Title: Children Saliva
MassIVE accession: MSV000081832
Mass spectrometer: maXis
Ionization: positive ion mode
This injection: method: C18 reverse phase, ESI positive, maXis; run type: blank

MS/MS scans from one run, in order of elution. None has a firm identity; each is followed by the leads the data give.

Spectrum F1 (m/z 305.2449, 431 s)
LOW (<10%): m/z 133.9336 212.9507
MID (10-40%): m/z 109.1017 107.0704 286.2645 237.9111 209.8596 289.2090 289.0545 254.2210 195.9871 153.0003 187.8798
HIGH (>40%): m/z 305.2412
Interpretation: Formula: undetermined. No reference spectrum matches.

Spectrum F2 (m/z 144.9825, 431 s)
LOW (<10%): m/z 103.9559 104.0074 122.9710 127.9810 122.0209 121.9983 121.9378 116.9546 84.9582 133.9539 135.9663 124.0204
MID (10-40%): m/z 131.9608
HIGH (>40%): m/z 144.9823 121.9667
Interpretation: Likely inorganic or metal-containing ion. This scan alone may not settle the call.

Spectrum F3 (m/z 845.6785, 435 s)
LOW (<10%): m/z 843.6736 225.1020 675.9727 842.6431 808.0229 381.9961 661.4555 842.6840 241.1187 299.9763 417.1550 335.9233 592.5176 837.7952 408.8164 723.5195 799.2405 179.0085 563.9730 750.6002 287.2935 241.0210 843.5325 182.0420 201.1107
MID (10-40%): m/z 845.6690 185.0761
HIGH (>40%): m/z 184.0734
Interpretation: A weak lead: PE 42:2, C47H90NO8P, [M+NH4]+.
Peaks:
  184.0734 C5H15NO4P+
  225.1020 C14H13N2O+
  845.6690 C47H94N2O8P+ precursor

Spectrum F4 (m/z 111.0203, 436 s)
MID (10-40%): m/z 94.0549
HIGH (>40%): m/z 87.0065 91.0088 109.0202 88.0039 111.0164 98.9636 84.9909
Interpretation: Tentative composition C2H8O3P+. This scan alone may not settle the call. Much of the strong signal is not assigned to this ion.

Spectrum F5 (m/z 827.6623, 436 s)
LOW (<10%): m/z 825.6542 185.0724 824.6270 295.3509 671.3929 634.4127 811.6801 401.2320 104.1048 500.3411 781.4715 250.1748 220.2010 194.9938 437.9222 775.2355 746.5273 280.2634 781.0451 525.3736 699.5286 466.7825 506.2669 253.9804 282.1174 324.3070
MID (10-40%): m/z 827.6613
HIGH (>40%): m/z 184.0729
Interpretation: Tentative composition C47H92N2O7P+. Another ion of the same compound would help confirm this.
Peaks:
  184.0729 C5H15NO4P+

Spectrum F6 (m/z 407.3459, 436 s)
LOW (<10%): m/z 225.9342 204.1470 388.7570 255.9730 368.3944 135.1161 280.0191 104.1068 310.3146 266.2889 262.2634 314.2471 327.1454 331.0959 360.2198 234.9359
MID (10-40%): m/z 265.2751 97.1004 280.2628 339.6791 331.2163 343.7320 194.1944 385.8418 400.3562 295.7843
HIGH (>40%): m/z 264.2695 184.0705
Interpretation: Formula: undetermined. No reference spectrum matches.

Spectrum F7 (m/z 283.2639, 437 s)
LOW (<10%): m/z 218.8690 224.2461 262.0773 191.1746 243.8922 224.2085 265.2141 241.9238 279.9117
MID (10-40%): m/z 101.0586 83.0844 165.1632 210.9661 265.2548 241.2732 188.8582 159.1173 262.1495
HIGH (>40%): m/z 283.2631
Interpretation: Likely formula C18H34O2 ([M+H]+, ion C18H35O2+).

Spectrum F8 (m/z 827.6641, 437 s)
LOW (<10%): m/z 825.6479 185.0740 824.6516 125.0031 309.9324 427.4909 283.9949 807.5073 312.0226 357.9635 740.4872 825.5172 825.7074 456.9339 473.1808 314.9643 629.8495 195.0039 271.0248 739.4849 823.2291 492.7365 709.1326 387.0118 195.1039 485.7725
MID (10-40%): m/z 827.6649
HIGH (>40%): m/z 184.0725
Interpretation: Tentative composition C47H92N2O7P+.
Peaks:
  184.0725 C5H15NO4P+
  827.6649 C47H92N2O7P+ precursor

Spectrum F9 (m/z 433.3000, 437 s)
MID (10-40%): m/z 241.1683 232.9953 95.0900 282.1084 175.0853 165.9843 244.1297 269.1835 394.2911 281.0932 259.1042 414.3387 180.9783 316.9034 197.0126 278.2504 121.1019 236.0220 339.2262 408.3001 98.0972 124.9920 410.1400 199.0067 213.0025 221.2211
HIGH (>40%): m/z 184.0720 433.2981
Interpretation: Formula: undetermined. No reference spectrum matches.

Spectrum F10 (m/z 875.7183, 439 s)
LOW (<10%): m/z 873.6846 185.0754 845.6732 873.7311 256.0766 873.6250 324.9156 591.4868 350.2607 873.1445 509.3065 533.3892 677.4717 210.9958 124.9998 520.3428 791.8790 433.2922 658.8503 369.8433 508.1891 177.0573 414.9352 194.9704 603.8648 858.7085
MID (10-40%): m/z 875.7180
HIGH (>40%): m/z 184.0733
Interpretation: A weak lead: PC 41:1, C49H96NO8P, [M+NH4]+.
Peaks:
  184.0733 C5H15NO4P+
  845.6732 C47H94N2O8P+ (C2H6 lost)
  875.7180 C49H100N2O8P+ precursor

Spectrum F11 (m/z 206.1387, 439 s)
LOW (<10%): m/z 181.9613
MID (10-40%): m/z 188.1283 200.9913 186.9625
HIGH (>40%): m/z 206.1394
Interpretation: Likely formula C9H19NO4 ([M+H]+, ion C9H20NO4+).

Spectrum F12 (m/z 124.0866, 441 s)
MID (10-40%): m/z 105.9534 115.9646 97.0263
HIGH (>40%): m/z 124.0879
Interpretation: Tentative composition C6H10N3+. This scan alone may not settle the call.

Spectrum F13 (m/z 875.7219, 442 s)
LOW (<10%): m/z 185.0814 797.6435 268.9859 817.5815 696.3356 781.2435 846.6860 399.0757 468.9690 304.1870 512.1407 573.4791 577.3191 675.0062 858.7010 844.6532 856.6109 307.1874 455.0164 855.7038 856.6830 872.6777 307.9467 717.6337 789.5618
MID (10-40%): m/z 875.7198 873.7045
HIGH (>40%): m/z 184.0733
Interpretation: Likely the lipid PC 41:1 (C49H96NO8P, [M+NH4]+).
Peaks:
  184.0733 C5H15NO4P+
  185.0814 C9H13O4+
  875.7198 C49H100N2O8P+ precursor

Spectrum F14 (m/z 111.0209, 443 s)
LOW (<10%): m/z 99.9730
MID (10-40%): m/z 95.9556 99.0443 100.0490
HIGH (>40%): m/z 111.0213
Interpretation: Tentative composition C2H8O3P+. This scan alone may not settle the call.

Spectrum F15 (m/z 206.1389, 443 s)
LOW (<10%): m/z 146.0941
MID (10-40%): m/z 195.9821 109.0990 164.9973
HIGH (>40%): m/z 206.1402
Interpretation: Composition C9H20NO4+; not identified further. This scan alone may not settle the call.

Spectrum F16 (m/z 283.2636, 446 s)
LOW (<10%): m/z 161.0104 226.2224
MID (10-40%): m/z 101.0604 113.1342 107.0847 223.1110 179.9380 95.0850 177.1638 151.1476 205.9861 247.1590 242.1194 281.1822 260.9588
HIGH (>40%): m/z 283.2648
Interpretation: Likely formula C18H34O2 ([M+H]+, ion C18H35O2+).

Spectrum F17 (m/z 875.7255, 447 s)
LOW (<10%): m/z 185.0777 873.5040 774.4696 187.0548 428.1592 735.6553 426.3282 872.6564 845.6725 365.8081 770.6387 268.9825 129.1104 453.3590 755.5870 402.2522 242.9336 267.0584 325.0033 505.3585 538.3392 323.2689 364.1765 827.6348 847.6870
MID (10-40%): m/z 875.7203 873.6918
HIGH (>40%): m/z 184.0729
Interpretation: A weak lead: PE 44:1, C49H96NO8P, [M+NH4]+.
Peaks:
  184.0729 C5H15NO4P+
  875.7203 C49H100N2O8P+ precursor

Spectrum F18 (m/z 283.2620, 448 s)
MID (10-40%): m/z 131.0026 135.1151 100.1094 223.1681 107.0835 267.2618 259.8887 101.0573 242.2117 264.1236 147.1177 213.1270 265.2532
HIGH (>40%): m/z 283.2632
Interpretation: Tentative composition C18H35O2+. This scan alone may not settle the call. Much of the strong signal is not assigned to this ion.

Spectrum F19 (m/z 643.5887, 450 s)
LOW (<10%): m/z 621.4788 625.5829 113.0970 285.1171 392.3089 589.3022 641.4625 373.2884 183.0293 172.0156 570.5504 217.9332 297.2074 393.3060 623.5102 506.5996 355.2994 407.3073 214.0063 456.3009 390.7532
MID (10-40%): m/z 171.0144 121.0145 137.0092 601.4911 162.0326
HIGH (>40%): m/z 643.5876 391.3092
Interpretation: Tentative composition C39H79O6+. This scan alone may not settle the call.
